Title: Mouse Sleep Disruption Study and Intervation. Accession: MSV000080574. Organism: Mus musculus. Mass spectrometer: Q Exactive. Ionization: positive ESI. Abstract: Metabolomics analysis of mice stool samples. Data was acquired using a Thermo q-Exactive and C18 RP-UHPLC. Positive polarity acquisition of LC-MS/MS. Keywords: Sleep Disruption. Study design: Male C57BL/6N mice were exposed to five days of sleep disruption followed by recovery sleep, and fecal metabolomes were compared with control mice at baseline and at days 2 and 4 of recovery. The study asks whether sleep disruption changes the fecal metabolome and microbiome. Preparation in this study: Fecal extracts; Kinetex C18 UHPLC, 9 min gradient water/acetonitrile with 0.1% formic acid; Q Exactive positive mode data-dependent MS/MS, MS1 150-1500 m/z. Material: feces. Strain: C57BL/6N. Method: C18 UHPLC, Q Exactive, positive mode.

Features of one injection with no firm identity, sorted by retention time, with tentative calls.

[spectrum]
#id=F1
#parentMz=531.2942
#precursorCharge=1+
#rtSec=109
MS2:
Peak: 70.0654, Intensity: 88 <C4H8N+>
Peak: 72.0810, Intensity: 57 <C4H10N+>
Peak: 84.0444, Intensity: 21 <C4H6NO+>
Peak: 84.0808, Intensity: 28 <C5H10N+>
Peak: 86.0965, Intensity: 100 <C5H12N+>
Peak: 101.0707, Intensity: 22 <C4H9N2O+>
Peak: 110.0709, Intensity: 15 <C5H8N3+>
Peak: 116.0704, Intensity: 20 <C5H10NO2+>
Peak: 123.0551, Intensity: 16 <C6H7N2O+>
Peak: 129.1022, Intensity: 45 <C6H13N2O+>
Peak: 143.1178, Intensity: 14 <C7H15N2O+>
Peak: 187.1074, Intensity: 18 <C8H15N2O3+>
Peak: 213.1232, Intensity: 48 <C10H17N2O3+>
Peak: 217.1181, Intensity: 42 <C9H17N2O4+>
Peak: 232.1124, Intensity: 17
Peak: 310.1762, Intensity: 56 <C15H24N3O4+>
Peak: 327.1851, Intensity: 11
Peak: 345.1960, Intensity: 19 <C15H29N4O3S+ loss of C8H14N2O3>
Best ion formula, uncertain: C23H43N6O6S+. This ion alone may not settle the call.

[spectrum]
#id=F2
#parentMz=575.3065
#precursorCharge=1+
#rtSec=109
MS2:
Peak: 70.0654, Intensity: 78 <C4H8N+>
Peak: 72.0810, Intensity: 62 <C4H10N+>
Peak: 74.0602, Intensity: 15 <C3H8NO+>
Peak: 84.0444, Intensity: 24 <C4H6NO+>
Peak: 84.0808, Intensity: 19 <C5H10N+>
Peak: 86.0965, Intensity: 100 <C5H12N+>
Peak: 101.0709, Intensity: 22 <C4H9N2O+>
Peak: 102.0550, Intensity: 15 <C4H8NO2+>
Peak: 116.0705, Intensity: 15 <C5H10NO2+>
Peak: 129.1021, Intensity: 49 <C6H13N2O+>
Peak: 159.0765, Intensity: 19 <C6H11N2O3+>
Peak: 173.1284, Intensity: 9 <C8H17N2O2+>
Peak: 187.0709, Intensity: 25 <C7H11N2O4+>
Peak: 201.1246, Intensity: 13 <C9H17N2O3+>
Peak: 215.1393, Intensity: 13 <C10H19N2O3+>
Peak: 229.1534, Intensity: 35
Peak: 244.0923, Intensity: 21 <C9H14N3O5+>
Peak: 315.1646, Intensity: 16
C24H43N6O10+; most likely C24H42N6O10 as [M+H]+. No structure assigned. This scan alone may not settle the call.

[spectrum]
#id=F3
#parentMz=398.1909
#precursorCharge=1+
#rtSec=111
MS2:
Peak: 70.0654, Intensity: 87 <C4H8N+>
Peak: 72.0810, Intensity: 68 <C4H10N+>
Peak: 74.0602, Intensity: 14 <C3H8NO+>
Peak: 84.0447, Intensity: 19 <C4H6NO+>
Peak: 84.0809, Intensity: 36 <C5H10N+>
Peak: 86.0965, Intensity: 78 <C5H12N+>
Peak: 110.0714, Intensity: 24 <C5H8N3+>
Peak: 116.0705, Intensity: 25 <C5H10NO2+>
Peak: 120.0440, Intensity: 16 <C7H6NO+>
Peak: 120.0808, Intensity: 21 <C8H10N+>
Peak: 129.1021, Intensity: 30 <C6H13N2O+>
Peak: 136.0756, Intensity: 16 <C8H10NO+>
Peak: 143.1177, Intensity: 12 <C7H15N2O+>
Peak: 167.0701, Intensity: 24 <C9H11O3+>
Peak: 215.1394, Intensity: 11 <C10H19N2O3+ loss of C8H9NO4>
Peak: 352.1873, Intensity: 63 <C17H26N3O5+ loss of CH2O2>
Peak: 353.1903, Intensity: 18
Peak: 398.1912, Intensity: 100 <C18H28N3O7+ (precursor)>
Best ion formula, uncertain: C18H28N3O7+.

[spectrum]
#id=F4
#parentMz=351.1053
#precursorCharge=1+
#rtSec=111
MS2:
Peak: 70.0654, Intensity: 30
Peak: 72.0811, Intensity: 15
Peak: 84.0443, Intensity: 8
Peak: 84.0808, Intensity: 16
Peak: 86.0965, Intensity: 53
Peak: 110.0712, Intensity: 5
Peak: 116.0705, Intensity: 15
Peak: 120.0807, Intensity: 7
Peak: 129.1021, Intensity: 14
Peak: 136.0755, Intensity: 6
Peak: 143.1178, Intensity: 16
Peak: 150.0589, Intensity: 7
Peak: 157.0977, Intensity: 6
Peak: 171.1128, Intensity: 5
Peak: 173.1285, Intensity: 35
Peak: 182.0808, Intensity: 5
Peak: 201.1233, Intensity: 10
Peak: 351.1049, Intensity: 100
Small ions: 120.0807 C8H10N+, 116.0705 C5H10NO2+, 86.0965 C5H12N+, 84.0808 C5H10N+, 84.0443 C4H6NO+, 72.0811 C4H10N+, 70.0654 C4H8N+. Tentative formulas, best first: C11H20N4O7P+ (100% of fragment height). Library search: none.

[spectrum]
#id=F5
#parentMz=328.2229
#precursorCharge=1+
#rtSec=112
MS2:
Peak: 70.0654, Intensity: 100 <C4H8N+>
Peak: 72.0811, Intensity: 28 <C4H10N+>
Peak: 84.0808, Intensity: 8 <C5H10N+>
Peak: 86.0965, Intensity: 46 <C5H12N+>
Peak: 110.0712, Intensity: 5 <C5H8N3+>
Peak: 116.0705, Intensity: 39 <C5H10NO2+>
Peak: 129.1021, Intensity: 5 <C6H13N2O+ loss of C10H17NO3>
Peak: 169.1335, Intensity: 7 <C9H17N2O+ loss of C7H13NO3>
Peak: 183.1491, Intensity: 22 <C10H19N2O+ loss of C6H11NO3>
Peak: 185.1647, Intensity: 15 <C10H21N2O+ loss of C6H9NO3>
Peak: 197.1283, Intensity: 5 <C10H17N2O2+ loss of C6H13NO2>
Peak: 211.1441, Intensity: 12 <C11H19N2O2+ loss of C5H11NO2>
Peak: 213.1598, Intensity: 7 <C11H21N2O2+ loss of C5H9NO2>
Peak: 215.1391, Intensity: 52 <C10H19N2O3+ loss of C6H11NO>
Peak: 216.1425, Intensity: 6
Peak: 229.1546, Intensity: 43 <C11H21N2O3+ loss of C5H9NO>
Peak: 230.1579, Intensity: 5
Peak: 328.2224, Intensity: 13 <C16H30N3O4+ (precursor)>
Tentatively CCC(C)C(NC(=O)C1CCCN1C(=O)C(N)C(C)C)C(=O)O or a related isomer (C16H29N3O4, [M+H]+).
Chance of each structure for C16H29N3O4 [M+H]+: Ile-Pro-Val, CCC(C)C(N)C(=O)N1CCCC1C(=O)NC(C(=O)O)C(C)C (0.28); Leu-Pro-Val, CC(C)CC(N)C(=O)N1CCCC1C(=O)NC(C(=O)O)C(C)C (0.10); CCC(C)C(NC(=O)C1CCCN1C(=O)C(N)C(C)C)C(=O)O (0.03); something else (0.59)

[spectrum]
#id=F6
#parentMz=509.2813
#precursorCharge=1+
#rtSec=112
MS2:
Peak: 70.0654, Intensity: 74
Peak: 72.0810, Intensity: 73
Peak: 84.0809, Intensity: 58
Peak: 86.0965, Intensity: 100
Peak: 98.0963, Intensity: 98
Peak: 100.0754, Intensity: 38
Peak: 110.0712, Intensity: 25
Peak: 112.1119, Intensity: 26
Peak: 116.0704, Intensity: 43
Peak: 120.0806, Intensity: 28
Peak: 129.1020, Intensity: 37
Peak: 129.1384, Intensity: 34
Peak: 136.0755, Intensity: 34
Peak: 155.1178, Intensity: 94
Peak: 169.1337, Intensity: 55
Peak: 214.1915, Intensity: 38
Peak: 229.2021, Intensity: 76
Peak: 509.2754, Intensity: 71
Small ions: 129.1384 C7H17N2+, 120.0806 C8H10N+, 116.0704 C5H10NO2+, 112.1119 C7H14N+, 98.0963 C6H12N+, 86.0965 C5H12N+, 84.0809 C5H10N+, 72.0810 C4H10N+, 70.0654 C4H8N+. Formula: undetermined. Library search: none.

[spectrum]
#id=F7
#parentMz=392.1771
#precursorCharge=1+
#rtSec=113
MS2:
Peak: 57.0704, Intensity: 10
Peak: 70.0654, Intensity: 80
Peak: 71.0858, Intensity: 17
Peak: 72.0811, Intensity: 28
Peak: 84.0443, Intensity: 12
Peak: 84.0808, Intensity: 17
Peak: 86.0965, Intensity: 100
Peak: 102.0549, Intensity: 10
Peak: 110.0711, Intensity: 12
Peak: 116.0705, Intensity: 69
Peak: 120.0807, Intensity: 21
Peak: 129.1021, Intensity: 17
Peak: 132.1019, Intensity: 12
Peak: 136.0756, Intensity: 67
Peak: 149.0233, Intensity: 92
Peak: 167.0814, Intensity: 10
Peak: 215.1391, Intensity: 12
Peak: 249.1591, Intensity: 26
Small ions: 120.0807 C8H10N+, 116.0705 C5H10NO2+, 102.0549 C4H8NO2+, 86.0965 C5H12N+, 84.0808 C5H10N+, 84.0443 C4H6NO+, 72.0811 C4H10N+, 71.0858 C5H11+, 70.0654 C4H8N+, 57.0704 C4H9+. Formula: undetermined. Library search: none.

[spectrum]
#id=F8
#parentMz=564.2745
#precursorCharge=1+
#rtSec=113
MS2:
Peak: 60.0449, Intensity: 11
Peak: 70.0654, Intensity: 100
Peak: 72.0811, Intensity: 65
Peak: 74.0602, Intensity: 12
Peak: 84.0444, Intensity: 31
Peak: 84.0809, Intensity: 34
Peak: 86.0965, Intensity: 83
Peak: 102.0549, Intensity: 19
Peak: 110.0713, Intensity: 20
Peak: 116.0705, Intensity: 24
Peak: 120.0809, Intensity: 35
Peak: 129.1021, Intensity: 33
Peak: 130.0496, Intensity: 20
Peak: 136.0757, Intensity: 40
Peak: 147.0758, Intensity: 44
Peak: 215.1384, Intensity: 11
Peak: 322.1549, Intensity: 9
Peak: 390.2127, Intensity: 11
Small ions: 147.0758 C5H11N2O3+, 130.0496 C5H8NO3+, 120.0809 C8H10N+, 116.0705 C5H10NO2+, 102.0549 C4H8NO2+, 86.0965 C5H12N+, 84.0809 C5H10N+, 84.0444 C4H6NO+, 74.0602 C3H8NO+, 72.0811 C4H10N+, 70.0654 C4H8N+, 60.0449 C2H6NO+. Tentative formulas, best first: C24H42N3O12+ (97% of fragment height). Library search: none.

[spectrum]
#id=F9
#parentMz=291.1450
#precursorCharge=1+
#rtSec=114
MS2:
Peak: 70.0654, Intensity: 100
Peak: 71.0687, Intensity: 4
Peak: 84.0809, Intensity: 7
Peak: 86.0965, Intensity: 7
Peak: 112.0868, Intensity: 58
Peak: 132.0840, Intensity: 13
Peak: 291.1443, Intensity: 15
Tentative formulas, best first: C14H19N4O3+ (78% of fragment height). Top candidate: [M+H]+ of C14H18N4O3. Assuming C14H19N4O3+: peaks explained: 112.0868 C5H10N3+, 86.0965 C5H12N+, 84.0809 C5H10N+, 70.0654 C4H8N+. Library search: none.

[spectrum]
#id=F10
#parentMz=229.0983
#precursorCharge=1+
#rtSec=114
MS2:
Peak: 70.0655, Intensity: 6 <C4H8N+ loss of C9H5NO2>
Peak: 72.0808, Intensity: 3
Peak: 86.0965, Intensity: 7
Peak: 116.0704, Intensity: 3
Peak: 157.0834, Intensity: 4
Peak: 163.9403, Intensity: 3
Peak: 183.0915, Intensity: 66 <C12H11N2+ loss of CH2O2>
Peak: 184.0955, Intensity: 8
Peak: 188.0704, Intensity: 5 <C11H10NO2+ loss of C2H3N>
Peak: 229.0983, Intensity: 100 <C13H13N2O2+ (precursor)>
Best ion formula, uncertain: C13H13N2O2+.
Chance of each structure for C13H12N2O2 [M+H]+: CC1=NC(C(=O)O)Cc2c1[nH]c1ccccc21 (0.32); something else (0.68)

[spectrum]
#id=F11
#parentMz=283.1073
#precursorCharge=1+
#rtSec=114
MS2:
Peak: 70.0654, Intensity: 5 <C4H8N+>
Peak: 86.0965, Intensity: 5
Peak: 96.0444, Intensity: 12 <C5H6NO+ loss of C11H9NO2>
Peak: 118.0649, Intensity: 5 <C8H8N+ loss of C8H7NO3>
Peak: 144.0807, Intensity: 10 <C10H10N+ loss of C6H5NO3>
Peak: 146.0600, Intensity: 55 <C9H8NO+ loss of C7H7NO2>
Peak: 147.0636, Intensity: 4
Peak: 188.0705, Intensity: 100 <C11H10NO2+ loss of C5H5NO>
Peak: 189.0738, Intensity: 14
Peak: 283.1112, Intensity: 10
The ion is C16H15N2O3+. This scan alone may not settle the call.
Chance of each structure for C16H15N2O3 [M]+: O=C(O)C(Cc1c[nH]c2ccccc12)[n+]1cccc(O)c1 (in silico) (0.18); something else (0.82)

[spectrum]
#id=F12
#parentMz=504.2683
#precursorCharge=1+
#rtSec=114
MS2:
Peak: 70.0654, Intensity: 55 <C4H8N+>
Peak: 72.0811, Intensity: 59 <C4H10N+>
Peak: 74.0604, Intensity: 13 <C3H8NO+>
Peak: 84.0445, Intensity: 24 <C4H6NO+>
Peak: 84.0808, Intensity: 25 <C5H10N+>
Peak: 86.0965, Intensity: 100 <C5H12N+>
Peak: 102.0550, Intensity: 17 <C4H8NO2+>
Peak: 110.0712, Intensity: 18 <C5H8N3+>
Peak: 116.0703, Intensity: 36 <C5H10NO2+>
Peak: 120.0804, Intensity: 18 <C8H10N+>
Peak: 129.1022, Intensity: 26 <C6H13N2O+>
Peak: 136.0756, Intensity: 12 <C8H10NO+>
Peak: 143.1178, Intensity: 23 <C7H15N2O+>
Peak: 171.1127, Intensity: 14 <C8H15N2O2+>
Peak: 173.1285, Intensity: 12 <C8H17N2O2+>
Peak: 189.0862, Intensity: 13 <C7H13N2O4+>
Peak: 215.1387, Intensity: 13 <C10H19N2O3+>
Peak: 217.0818, Intensity: 18 <C8H13N2O5+>
Best ion formula, uncertain: C21H38N5O9+.

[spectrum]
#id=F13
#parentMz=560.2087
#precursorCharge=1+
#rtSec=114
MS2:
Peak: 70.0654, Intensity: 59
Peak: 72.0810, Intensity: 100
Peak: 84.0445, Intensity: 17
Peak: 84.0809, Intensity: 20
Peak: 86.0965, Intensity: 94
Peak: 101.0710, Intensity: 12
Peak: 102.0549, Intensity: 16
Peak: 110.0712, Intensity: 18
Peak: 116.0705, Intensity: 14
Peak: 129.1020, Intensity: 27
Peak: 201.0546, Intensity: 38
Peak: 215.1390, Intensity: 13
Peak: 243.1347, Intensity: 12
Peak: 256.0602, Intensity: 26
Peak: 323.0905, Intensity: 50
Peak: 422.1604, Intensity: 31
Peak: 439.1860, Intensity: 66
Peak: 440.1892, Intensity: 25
Small ions: 116.0705 C5H10NO2+, 102.0549 C4H8NO2+, 101.0710 C4H9N2O+, 86.0965 C5H12N+, 84.0809 C5H10N+, 84.0445 C4H6NO+, 72.0810 C4H10N+, 70.0654 C4H8N+. Formula: undetermined. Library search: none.

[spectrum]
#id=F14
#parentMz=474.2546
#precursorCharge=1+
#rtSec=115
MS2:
Peak: 70.0654, Intensity: 47 <C4H8N+>
Peak: 72.0810, Intensity: 48 <C4H10N+>
Peak: 84.0446, Intensity: 13 <C4H6NO+>
Peak: 84.0808, Intensity: 17 <C5H10N+>
Peak: 86.0965, Intensity: 100 <C5H12N+>
Peak: 101.0708, Intensity: 8 <C4H9N2O+>
Peak: 102.0550, Intensity: 13 <C4H8NO2+>
Peak: 116.0706, Intensity: 11 <C5H10NO2+>
Peak: 129.1023, Intensity: 21 <C6H13N2O+>
Peak: 130.0495, Intensity: 10 <C5H8NO3+>
Peak: 136.0756, Intensity: 7 <C8H10NO+>
Peak: 143.1180, Intensity: 12 <C7H15N2O+>
Peak: 147.0763, Intensity: 10 <C5H11N2O3+>
Peak: 187.1438, Intensity: 11 <C9H19N2O2+>
Peak: 201.1231, Intensity: 11 <C9H17N2O3+>
Peak: 215.1393, Intensity: 15 <C10H19N2O3+>
Peak: 245.0763, Intensity: 8 <C9H13N2O6+>
Peak: 260.1597, Intensity: 7 <C11H22N3O4+>
Best ion formula, uncertain: C20H36N5O8+.

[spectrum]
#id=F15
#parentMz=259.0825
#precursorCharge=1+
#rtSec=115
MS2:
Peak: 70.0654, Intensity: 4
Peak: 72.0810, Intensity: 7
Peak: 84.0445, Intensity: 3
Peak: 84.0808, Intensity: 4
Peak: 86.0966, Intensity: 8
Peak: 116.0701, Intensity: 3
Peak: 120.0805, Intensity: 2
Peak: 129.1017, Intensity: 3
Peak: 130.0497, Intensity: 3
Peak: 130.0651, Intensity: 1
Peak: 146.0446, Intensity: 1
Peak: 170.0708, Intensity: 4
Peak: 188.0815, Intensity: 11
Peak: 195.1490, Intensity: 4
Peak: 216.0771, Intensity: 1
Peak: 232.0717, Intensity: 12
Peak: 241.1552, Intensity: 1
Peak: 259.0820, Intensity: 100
Best ion formula, uncertain: C12H11N4O3+. This scan alone may not settle the call.

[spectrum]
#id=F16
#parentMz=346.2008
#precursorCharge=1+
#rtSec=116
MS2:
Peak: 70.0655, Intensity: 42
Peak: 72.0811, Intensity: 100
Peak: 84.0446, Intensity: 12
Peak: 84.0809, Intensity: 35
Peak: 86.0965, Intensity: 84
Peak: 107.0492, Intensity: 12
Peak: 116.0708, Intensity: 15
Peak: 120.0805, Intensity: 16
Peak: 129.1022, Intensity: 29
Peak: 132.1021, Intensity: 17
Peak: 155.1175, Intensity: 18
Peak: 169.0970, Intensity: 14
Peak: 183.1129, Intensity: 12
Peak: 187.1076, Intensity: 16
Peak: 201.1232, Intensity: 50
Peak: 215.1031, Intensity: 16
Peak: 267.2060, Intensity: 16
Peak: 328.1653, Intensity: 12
Small ions: 132.1021 C6H14NO2+, 120.0805 C8H10N+, 116.0708 C5H10NO2+, 86.0965 C5H12N+, 84.0809 C5H10N+, 84.0446 C4H6NO+, 72.0811 C4H10N+, 70.0655 C4H8N+. Formula: undetermined. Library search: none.

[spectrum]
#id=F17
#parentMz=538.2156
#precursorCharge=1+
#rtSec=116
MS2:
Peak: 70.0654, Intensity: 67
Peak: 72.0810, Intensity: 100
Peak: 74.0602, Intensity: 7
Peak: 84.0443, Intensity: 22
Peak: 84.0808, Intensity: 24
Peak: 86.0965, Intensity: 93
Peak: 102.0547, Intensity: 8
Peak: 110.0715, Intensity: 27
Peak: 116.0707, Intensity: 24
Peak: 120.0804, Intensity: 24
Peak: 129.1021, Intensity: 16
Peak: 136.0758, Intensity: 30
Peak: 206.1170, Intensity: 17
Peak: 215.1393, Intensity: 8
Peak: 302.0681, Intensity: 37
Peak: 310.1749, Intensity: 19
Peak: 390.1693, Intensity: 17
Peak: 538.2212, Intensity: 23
Small ions: 120.0804 C8H10N+, 116.0707 C5H10NO2+, 102.0547 C4H8NO2+, 86.0965 C5H12N+, 84.0808 C5H10N+, 84.0443 C4H6NO+, 74.0602 C3H8NO+, 72.0810 C4H10N+, 70.0654 C4H8N+. Formula: undetermined. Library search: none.

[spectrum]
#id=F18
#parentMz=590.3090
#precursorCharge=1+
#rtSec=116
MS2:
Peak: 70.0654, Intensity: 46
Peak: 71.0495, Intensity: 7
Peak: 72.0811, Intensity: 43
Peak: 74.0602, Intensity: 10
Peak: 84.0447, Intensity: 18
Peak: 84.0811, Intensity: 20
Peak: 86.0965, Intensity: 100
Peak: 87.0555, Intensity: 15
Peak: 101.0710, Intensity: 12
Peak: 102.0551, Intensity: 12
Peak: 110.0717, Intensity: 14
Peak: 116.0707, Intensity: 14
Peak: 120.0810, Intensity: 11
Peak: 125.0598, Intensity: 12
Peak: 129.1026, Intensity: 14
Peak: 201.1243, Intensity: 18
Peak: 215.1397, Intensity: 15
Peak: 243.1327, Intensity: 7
Small ions: 129.1026 C6H13N2O+, 120.0810 C8H10N+, 116.0707 C5H10NO2+, 102.0551 C4H8NO2+, 101.0710 C4H9N2O+, 87.0555 C3H7N2O+, 86.0965 C5H12N+, 84.0811 C5H10N+, 84.0447 C4H6NO+, 74.0602 C3H8NO+, 72.0811 C4H10N+, 71.0495 C4H7O+, 70.0654 C4H8N+. Formula: undetermined. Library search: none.

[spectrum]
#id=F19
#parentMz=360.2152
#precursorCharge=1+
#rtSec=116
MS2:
Peak: 70.0654, Intensity: 28 <C4H8N+>
Peak: 72.0810, Intensity: 95 <C4H10N+>
Peak: 84.0445, Intensity: 10 <C4H6NO+>
Peak: 84.0809, Intensity: 10 <C5H10N+>
Peak: 86.0965, Intensity: 100 <C5H12N+>
Peak: 102.0549, Intensity: 16 <C4H8NO2+>
Peak: 116.0705, Intensity: 15 <C5H10NO2+>
Peak: 120.0807, Intensity: 8 <C8H10N+>
Peak: 129.1022, Intensity: 11 <C6H13N2O+>
Peak: 132.1018, Intensity: 9 <C6H14NO2+>
Peak: 183.1129, Intensity: 10 <C9H15N2O2+ loss of C7H15NO4>
Peak: 197.1285, Intensity: 10 <C10H17N2O2+ loss of C6H13NO4>
Peak: 201.1232, Intensity: 31 <C9H17N2O3+ loss of C7H13NO3>
Peak: 215.1391, Intensity: 21 <C10H19N2O3+ loss of C6H11NO3>
Peak: 228.1342, Intensity: 7 <C10H18N3O3+ loss of C6H12O3>
Peak: 229.1182, Intensity: 34 <C10H17N2O4+ loss of C6H13NO2>
Peak: 231.1708, Intensity: 7 <C11H23N2O3+ loss of C5H7NO3>
Peak: 243.1337, Intensity: 33 <C11H19N2O4+ loss of C5H11NO2>
Best ion formula, uncertain: C16H30N3O6+. This scan alone may not settle the call.

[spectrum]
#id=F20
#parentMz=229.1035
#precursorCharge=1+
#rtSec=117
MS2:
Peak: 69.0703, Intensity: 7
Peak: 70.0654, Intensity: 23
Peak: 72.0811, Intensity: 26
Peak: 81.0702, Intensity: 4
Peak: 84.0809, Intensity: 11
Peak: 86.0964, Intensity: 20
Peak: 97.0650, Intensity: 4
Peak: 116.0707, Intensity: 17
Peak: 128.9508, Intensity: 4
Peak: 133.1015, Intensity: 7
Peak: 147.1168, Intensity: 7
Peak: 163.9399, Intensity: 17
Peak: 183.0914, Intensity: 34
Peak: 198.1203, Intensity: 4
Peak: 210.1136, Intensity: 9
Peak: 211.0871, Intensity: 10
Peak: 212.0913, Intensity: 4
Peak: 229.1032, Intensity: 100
Small ions: 69.0703 C5H9+. Formula: undetermined. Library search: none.

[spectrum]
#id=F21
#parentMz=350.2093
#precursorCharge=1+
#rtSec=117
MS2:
Peak: 70.0654, Intensity: 25 <C4H8N+>
Peak: 72.0811, Intensity: 20 <C4H10N+>
Peak: 84.0809, Intensity: 14 <C5H10N+>
Peak: 86.0965, Intensity: 100 <C5H12N+>
Peak: 87.0553, Intensity: 6 <C3H7N2O+>
Peak: 110.0713, Intensity: 7 <C5H8N3+>
Peak: 116.0706, Intensity: 16 <C5H10NO2+>
Peak: 120.0807, Intensity: 69 <C8H10N+>
Peak: 123.0553, Intensity: 25 <C6H7N2O+>
Peak: 129.1023, Intensity: 13 <C6H13N2O+>
Peak: 143.0815, Intensity: 33 <C6H11N2O2+>
Peak: 191.0848, Intensity: 17 <C15H11+ loss of C3H17N3O4>
Peak: 219.0800, Intensity: 6
Peak: 233.1651, Intensity: 33 <C14H21N2O+ loss of C4H7NO3>
Peak: 236.1388, Intensity: 8 <C12H18N3O2+ loss of C6H10O2>
Peak: 237.1225, Intensity: 12 <C12H17N2O3+ loss of C6H11NO>
Peak: 261.1595, Intensity: 8 <C15H21N2O2+ loss of C3H7NO2>
Peak: 350.2075, Intensity: 27 <C18H28N3O4+ (precursor)>
Tentatively Leu-Ala-Phe, CC(C)CC(N)C(=O)NC(C)C(=O)NC(Cc1ccccc1)C(=O)O or a related isomer (C18H27N3O4, [M+H]+). Likely class: Polypeptides.

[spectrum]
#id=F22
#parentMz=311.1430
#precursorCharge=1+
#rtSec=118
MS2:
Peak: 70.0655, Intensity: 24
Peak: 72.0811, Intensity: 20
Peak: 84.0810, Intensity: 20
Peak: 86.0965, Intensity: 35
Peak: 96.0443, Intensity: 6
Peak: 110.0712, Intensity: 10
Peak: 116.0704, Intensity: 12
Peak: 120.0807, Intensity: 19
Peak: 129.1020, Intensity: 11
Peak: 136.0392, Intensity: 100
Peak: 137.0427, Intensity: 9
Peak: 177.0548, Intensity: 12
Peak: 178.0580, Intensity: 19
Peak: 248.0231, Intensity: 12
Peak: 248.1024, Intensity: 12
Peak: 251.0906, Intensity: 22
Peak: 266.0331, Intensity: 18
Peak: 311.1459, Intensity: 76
Small ions: 120.0807 C8H10N+, 116.0704 C5H10NO2+, 86.0965 C5H12N+, 84.0810 C5H10N+, 72.0811 C4H10N+, 70.0655 C4H8N+. Formula: undetermined. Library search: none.

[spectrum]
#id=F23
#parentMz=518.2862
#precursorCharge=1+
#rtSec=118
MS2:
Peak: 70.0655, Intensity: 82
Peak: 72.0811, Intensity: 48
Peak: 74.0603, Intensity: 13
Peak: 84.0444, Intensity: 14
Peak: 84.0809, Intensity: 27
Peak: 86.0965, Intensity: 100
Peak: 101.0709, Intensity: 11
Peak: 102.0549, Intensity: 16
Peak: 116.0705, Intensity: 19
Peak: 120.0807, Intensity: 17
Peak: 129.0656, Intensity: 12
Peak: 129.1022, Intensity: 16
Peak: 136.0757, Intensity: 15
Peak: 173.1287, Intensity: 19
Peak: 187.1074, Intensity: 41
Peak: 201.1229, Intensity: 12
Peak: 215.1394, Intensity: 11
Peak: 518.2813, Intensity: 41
Small ions: 129.0656 C5H9N2O2+, 120.0807 C8H10N+, 116.0705 C5H10NO2+, 102.0549 C4H8NO2+, 101.0709 C4H9N2O+, 86.0965 C5H12N+, 84.0809 C5H10N+, 84.0444 C4H6NO+, 74.0603 C3H8NO+, 72.0811 C4H10N+, 70.0655 C4H8N+. Tentative formulas, best first: C27H40N3O7+ (100% of fragment height). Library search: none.

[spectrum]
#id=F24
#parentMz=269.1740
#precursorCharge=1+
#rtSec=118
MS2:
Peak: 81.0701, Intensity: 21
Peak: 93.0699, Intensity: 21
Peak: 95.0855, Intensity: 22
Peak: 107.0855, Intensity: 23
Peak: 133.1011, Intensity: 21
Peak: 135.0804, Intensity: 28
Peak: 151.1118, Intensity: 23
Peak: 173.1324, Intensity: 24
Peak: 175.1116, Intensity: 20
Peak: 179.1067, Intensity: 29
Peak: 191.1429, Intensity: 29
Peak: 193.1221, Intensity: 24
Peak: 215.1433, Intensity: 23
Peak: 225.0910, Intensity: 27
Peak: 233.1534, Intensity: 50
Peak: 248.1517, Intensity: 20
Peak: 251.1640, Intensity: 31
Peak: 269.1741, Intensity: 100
Losses from the precursor: H2O to 251.1640, 2 H2O to 233.1534, 3 H2O to 215.1433. Small ions: 133.1011 C10H13+, 107.0855 C8H11+, 95.0855 C7H11+, 93.0699 C7H9+, 81.0701 C6H9+. Formula: undetermined. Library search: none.

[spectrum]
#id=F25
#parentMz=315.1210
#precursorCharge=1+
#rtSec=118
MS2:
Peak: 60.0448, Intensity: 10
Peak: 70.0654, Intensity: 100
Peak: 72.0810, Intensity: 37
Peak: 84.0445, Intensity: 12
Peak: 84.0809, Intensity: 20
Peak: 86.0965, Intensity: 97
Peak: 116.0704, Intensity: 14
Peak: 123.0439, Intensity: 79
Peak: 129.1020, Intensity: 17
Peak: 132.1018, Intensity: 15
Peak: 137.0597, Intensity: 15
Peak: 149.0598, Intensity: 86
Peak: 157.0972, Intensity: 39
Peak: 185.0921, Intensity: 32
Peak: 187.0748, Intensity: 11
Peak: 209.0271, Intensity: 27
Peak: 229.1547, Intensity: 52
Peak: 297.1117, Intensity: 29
Losses from the precursor: H2O to 297.1117. Small ions: 116.0704 C5H10NO2+, 86.0965 C5H12N+, 84.0809 C5H10N+, 84.0445 C4H6NO+, 72.0810 C4H10N+, 70.0654 C4H8N+, 60.0448 C2H6NO+. Tentative formulas, best first: C13H20ClN4O3+ (89% of fragment height). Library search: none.
